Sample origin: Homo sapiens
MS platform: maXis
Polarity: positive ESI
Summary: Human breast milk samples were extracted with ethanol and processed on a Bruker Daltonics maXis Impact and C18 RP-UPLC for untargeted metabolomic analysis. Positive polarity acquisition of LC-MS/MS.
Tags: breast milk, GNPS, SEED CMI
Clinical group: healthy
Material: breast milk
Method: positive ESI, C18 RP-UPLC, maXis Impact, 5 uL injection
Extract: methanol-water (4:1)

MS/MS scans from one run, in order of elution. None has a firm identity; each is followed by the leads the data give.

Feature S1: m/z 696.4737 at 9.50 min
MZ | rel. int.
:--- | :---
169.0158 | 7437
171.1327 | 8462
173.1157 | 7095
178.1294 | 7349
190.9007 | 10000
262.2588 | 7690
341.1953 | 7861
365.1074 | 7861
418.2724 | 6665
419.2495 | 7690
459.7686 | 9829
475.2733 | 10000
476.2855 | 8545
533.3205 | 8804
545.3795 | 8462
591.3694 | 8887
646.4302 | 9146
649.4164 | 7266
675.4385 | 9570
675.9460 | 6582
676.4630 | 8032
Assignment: Ion formula probably C37H72KNO6P+. This ion alone may not settle the call.

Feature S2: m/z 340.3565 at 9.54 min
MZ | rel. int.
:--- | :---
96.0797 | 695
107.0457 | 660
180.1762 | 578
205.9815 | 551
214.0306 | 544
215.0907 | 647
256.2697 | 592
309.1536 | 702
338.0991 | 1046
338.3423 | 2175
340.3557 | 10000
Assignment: Ion formula probably C22H46NO+. This scan alone may not settle the call.

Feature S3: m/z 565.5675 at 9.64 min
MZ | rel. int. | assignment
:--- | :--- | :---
94.0678 | 370 | 
159.0836 | 325 | 
203.0197 | 312 | 
249.1617 | 309 | 
281.2944 | 1083 | C18H37N2+
282.2787 | 10000 | C18H36NO+
283.2814 | 1945 | 
284.2812 | 534 | 
299.3041 | 874 | C18H39N2O+
300.3130 | 555 | 
309.3315 | 1475 | 
310.3111 | 6719 | C20H40NO+
311.3148 | 3215 | 
327.3391 | 1854 | 
563.3843 | 337 | 
565.5673 | 810 | C36H73N2O2+ precursor
Assignment: Likely N-[2-(hexadecanoylamino)ethyl]octadecanamide, CCCCCCCCCCCCCCCCCC(=O)NCCNC(=O)CCCCCCCCCCCCCCC or a close isomer (C36H72N2O2, [M+H]+). Class: Fatty Acyls. Confidence 0.73.
Structure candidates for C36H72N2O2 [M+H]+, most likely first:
  N-[2-(hexadecanoylamino)ethyl]octadecanamide, CCCCCCCCCCCCCCCCCC(=O)NCCNC(=O)CCCCCCCCCCCCCCC, p=73%
  not listed, p=27%

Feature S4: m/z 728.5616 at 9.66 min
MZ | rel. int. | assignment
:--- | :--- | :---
87.0441 | 464 | C4H7O2+
150.1378 | 528 | 
184.0732 | 10000 | C5H15NO4P+
294.3107 | 806 | 
295.2016 | 429 | 
337.2733 | 1649 | C21H37O3+
338.2767 | 673 | 
339.2863 | 1459 | 
340.2984 | 384 | 
365.1385 | 388 | 
391.2713 | 403 | 
393.2901 | 604 | 
399.2360 | 745 | 
466.3249 | 543 | 
475.2885 | 1329 | 
476.2964 | 410 | 
562.4302 | 376 | 
587.5302 | 433 | 
588.5491 | 376 | 
589.5743 | 391 | 
660.4821 | 433 | 
704.4669 | 475 | 
Assignment: Ion formula C41H79NO7P+; adduct and structure open. Class: Glycerophospholipids. This scan alone may not settle the call. Confidence 0.96.

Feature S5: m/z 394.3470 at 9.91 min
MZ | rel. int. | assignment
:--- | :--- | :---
119.0896 | 56 | 
134.0962 | 1715 | C9H12N+
135.0988 | 135 | 
251.1708 | 114 | 
322.2533 | 1323 | C23H32N+ (loss of C5H12)
323.2573 | 495 | 
324.2633 | 60 | 
394.3481 | 10000 | C28H44N+ precursor
Assignment: Likely DODPA, CC(C)(C)CC(C)(C)c1ccc(Nc2ccc(C(C)(C)CC(C)(C)C)cc2)cc1 (C28H43N, [M+H]+). Confidence 0.70.
Structure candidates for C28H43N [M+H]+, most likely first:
  DODPA, CC(C)(C)CC(C)(C)c1ccc(Nc2ccc(C(C)(C)CC(C)(C)C)cc2)cc1, p=70%
  CCCCCC(C)(C)c1ccc(Nc2ccc(C(C)(C)CCCCC)cc2)cc1, p=12%
  CCC(C)(C)C(C)(C)c1ccc(Nc2ccc(C(C)(C)C(C)(C)CC)cc2)cc1, p=4%
  not listed, p=14%

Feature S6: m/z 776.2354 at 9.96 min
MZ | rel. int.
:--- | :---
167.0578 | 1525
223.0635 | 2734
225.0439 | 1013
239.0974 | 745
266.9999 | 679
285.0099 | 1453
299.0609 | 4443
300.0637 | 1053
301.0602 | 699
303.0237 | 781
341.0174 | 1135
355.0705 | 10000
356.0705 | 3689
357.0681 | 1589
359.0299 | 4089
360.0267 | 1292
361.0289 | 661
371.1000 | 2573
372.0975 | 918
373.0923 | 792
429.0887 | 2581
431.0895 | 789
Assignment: Likely siloxane background ion. Confidence 0.95.

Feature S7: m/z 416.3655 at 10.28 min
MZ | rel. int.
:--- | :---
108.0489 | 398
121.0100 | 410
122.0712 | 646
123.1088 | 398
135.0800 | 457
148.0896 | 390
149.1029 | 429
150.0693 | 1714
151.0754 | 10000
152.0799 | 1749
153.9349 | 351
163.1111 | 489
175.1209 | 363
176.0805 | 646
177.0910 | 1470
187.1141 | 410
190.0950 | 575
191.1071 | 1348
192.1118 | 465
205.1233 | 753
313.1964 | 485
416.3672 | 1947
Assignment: Small ions: 122.0712 C6H8N3+. Tentative formulas, best first: C24H51NO2P+ 0.15. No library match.

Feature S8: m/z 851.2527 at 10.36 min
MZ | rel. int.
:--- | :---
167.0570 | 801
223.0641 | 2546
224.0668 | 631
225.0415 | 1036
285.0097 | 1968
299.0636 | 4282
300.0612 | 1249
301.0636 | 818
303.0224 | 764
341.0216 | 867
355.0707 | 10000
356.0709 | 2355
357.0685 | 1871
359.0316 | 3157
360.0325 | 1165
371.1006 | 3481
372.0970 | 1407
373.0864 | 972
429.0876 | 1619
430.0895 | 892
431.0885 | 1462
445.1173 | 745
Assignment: Likely siloxane background ion. Confidence 0.95.

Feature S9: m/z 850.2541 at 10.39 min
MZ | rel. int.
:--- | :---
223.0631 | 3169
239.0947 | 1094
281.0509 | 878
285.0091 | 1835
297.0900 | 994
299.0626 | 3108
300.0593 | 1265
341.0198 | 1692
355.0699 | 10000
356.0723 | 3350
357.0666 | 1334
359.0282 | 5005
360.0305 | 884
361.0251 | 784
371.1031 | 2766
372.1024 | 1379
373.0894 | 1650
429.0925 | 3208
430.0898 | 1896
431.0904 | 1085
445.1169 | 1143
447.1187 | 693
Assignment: Likely siloxane background ion. Confidence 0.95.

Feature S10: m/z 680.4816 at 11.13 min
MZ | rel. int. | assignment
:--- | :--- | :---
384.1456 | 302 | 
439.2051 | 2974 | C26H32O4P+
440.2119 | 541 | 
495.2658 | 8789 | C30H40O4P+
495.3693 | 388 | 
496.2726 | 3945 | C30H41O4P+•
497.2643 | 743 | 
551.3301 | 10000 | C34H48O4P+
552.3311 | 4058 | 
553.3389 | 487 | 
607.3909 | 6704 | C38H56O4P+ (loss of C4H11N)
608.3966 | 2776 | 
609.4004 | 743 | 
663.4548 | 3542 | C42H64O4P+ (loss of NH3)
664.4612 | 1993 | C42H65O4P+•
665.4559 | 565 | 
Assignment: Likely Tris(2,4-di-tert-butylphenyl)phosphate, CC(C)(C)c1ccc(OP(=O)(Oc2ccc(C(C)(C)C)cc2C(C)(C)C)Oc2ccc(C(C)(C)C)cc2C(C)(C)C)c(C(C)(C)C)c1 (C42H63O4P, [M+NH4]+). Confidence 0.80.
Structure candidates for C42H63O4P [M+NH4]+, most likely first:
  Tris(2,4-di-tert-butylphenyl)phosphate, CC(C)(C)c1ccc(OP(=O)(Oc2ccc(C(C)(C)C)cc2C(C)(C)C)Oc2ccc(C(C)(C)C)cc2C(C)(C)C)c(C(C)(C)C)c1, p=80%
  not listed, p=20%

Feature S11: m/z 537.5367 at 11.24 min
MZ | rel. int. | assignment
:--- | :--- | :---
281.2966 | 1864 | C18H37N2+
282.2803 | 10000 | C18H36NO+
283.2842 | 1708 | 
284.2860 | 364 | 
299.3055 | 2323 | C18H39N2O+
300.3114 | 721 | 
Assignment: Tentatively N-[2-(hexadecanoylamino)ethyl]hexadecanamide, CCCCCCCCCCCCCCCC(=O)NCCNC(=O)CCCCCCCCCCCCCCC or a related isomer (C34H68N2O2, [M+H]+). This scan alone may not settle the call. Confidence 0.68.
Structure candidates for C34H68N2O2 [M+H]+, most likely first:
  N-[2-(hexadecanoylamino)ethyl]hexadecanamide, CCCCCCCCCCCCCCCC(=O)NCCNC(=O)CCCCCCCCCCCCCCC, p=68%
  not listed, p=32%

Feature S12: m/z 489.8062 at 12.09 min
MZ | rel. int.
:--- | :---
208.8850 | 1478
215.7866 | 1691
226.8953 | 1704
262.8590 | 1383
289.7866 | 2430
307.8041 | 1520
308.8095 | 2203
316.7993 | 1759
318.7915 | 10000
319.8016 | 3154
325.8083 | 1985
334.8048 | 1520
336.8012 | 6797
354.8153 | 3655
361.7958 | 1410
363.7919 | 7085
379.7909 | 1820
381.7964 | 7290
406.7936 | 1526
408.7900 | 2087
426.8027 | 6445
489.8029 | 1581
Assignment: Likely inorganic or metal-containing ion. Confidence 0.80.

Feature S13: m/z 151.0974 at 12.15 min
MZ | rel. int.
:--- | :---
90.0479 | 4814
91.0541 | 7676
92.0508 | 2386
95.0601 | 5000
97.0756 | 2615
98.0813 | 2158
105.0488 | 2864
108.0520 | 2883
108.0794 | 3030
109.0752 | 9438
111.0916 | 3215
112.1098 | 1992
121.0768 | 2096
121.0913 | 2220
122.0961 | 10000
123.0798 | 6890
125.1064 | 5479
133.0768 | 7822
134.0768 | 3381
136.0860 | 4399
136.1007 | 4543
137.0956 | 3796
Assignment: Ion formula probably C6H15O4+. This scan alone may not settle the call. Much of the strong signal is not assigned to this ion.

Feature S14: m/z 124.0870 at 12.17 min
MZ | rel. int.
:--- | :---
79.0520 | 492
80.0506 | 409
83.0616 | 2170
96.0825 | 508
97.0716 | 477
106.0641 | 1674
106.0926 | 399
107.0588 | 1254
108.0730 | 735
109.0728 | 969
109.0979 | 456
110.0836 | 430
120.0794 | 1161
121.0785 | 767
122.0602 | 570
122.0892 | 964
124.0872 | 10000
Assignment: Ion formula C6H10N3+; adduct and structure open. This scan alone may not settle the call.

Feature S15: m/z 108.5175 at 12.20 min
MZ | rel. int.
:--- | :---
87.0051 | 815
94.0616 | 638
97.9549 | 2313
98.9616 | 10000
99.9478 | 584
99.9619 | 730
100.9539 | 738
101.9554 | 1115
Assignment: Likely inorganic or metal-containing ion. Confidence 0.80.
